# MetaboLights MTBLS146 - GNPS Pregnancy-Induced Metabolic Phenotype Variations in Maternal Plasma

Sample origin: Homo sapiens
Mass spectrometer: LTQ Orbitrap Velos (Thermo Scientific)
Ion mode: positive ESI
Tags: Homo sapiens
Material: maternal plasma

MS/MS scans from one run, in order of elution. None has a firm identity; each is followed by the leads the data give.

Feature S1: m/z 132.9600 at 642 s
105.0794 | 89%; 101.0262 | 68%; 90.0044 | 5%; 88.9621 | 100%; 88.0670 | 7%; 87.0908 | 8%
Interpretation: Reads as inorganic or metal-containing ion. A better scan would help confirm this.

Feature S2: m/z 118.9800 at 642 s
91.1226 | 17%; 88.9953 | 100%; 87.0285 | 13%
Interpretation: Reads as inorganic or metal-containing ion. A better scan would help confirm this.

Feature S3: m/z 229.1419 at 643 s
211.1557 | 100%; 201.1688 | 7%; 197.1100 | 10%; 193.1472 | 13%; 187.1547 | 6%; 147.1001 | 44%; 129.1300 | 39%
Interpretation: Tentative composition C12H21O4+. A better scan would help confirm this. Much of the strong signal is not assigned to this ion.

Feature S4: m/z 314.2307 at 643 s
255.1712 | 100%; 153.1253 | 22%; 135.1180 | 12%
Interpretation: Tentative composition C17H32NO4+. A better scan would help confirm this. Much of the strong signal is not assigned to this ion.

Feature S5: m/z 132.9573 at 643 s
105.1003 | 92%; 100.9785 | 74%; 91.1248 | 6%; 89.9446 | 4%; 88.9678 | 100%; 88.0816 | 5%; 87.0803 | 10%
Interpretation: Reads as inorganic or metal-containing ion. A better scan would help confirm this.

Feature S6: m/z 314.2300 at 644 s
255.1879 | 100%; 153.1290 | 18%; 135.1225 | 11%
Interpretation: Tentative composition C17H32NO4+. A better scan would help confirm this. Much of the strong signal is not assigned to this ion.

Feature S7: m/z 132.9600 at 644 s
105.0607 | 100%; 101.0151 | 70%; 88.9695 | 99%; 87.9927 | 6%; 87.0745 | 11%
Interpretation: Reads as inorganic or metal-containing ion. A better scan would help confirm this.

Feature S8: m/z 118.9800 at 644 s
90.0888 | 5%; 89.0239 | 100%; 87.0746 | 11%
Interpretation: Reads as inorganic or metal-containing ion. A better scan would help confirm this.

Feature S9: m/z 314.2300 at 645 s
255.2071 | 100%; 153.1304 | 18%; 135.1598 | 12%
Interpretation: Tentative composition C17H32NO4+. A better scan would help confirm this. Much of the strong signal is not assigned to this ion.

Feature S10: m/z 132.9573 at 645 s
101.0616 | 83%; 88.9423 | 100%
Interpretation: Reads as inorganic or metal-containing ion. A better scan would help confirm this.

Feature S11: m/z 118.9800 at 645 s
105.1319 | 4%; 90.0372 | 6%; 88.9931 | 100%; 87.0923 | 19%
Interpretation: Reads as inorganic or metal-containing ion. A better scan would help confirm this.

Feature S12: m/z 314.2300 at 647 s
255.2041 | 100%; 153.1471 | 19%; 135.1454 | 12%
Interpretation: Tentative composition C17H32NO4+. A better scan would help confirm this. Much of the strong signal is not assigned to this ion.

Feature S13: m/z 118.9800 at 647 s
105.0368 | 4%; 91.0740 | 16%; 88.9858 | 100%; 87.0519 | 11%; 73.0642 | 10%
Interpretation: Reads as inorganic or metal-containing ion. A better scan would help confirm this.

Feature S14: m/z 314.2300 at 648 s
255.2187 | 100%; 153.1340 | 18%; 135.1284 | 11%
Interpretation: Tentative composition C17H32NO4+. A better scan would help confirm this.

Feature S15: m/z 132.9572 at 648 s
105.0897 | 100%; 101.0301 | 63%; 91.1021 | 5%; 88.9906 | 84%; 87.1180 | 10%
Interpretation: Reads as inorganic or metal-containing ion. A better scan would help confirm this.

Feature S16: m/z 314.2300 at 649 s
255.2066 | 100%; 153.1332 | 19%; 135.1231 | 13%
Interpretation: Tentative composition C17H32NO4+. A better scan would help confirm this. Much of the strong signal is not assigned to this ion.

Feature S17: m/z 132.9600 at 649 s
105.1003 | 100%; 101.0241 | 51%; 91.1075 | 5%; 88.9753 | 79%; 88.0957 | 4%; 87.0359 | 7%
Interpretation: Reads as inorganic or metal-containing ion. A better scan would help confirm this.

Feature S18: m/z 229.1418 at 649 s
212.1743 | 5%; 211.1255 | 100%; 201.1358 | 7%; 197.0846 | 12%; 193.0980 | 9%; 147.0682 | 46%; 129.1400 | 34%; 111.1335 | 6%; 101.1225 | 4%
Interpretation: Tentative composition C12H21O4+. A better scan would help confirm this. Much of the strong signal is not assigned to this ion.

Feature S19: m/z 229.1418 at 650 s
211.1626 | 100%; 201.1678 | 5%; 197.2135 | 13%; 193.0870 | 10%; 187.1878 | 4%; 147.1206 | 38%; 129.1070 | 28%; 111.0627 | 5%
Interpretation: Tentative composition C12H21O4+. A better scan would help confirm this. Much of the strong signal is not assigned to this ion.

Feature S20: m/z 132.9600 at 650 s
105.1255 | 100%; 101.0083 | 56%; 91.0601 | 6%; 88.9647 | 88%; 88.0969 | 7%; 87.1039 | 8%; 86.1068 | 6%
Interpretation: Reads as inorganic or metal-containing ion. A better scan would help confirm this.

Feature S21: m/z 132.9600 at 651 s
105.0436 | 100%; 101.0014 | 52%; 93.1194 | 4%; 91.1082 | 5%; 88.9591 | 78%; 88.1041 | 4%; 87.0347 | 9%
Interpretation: Reads as inorganic or metal-containing ion. A better scan would help confirm this.

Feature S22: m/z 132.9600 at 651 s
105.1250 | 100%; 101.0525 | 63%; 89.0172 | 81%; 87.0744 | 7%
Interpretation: Reads as inorganic or metal-containing ion. A better scan would help confirm this.

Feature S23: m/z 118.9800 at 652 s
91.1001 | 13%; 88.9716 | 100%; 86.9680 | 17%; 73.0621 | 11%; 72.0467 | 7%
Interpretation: Reads as inorganic or metal-containing ion. A better scan would help confirm this.

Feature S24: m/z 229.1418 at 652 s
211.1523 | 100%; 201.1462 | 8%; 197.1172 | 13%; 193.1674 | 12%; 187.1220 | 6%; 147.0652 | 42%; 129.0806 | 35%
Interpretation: Tentative composition C12H21O4+. A better scan would help confirm this. Much of the strong signal is not assigned to this ion.

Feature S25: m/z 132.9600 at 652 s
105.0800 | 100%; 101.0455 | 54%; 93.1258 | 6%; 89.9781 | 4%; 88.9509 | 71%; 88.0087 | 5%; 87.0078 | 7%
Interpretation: Reads as inorganic or metal-containing ion. A better scan would help confirm this.
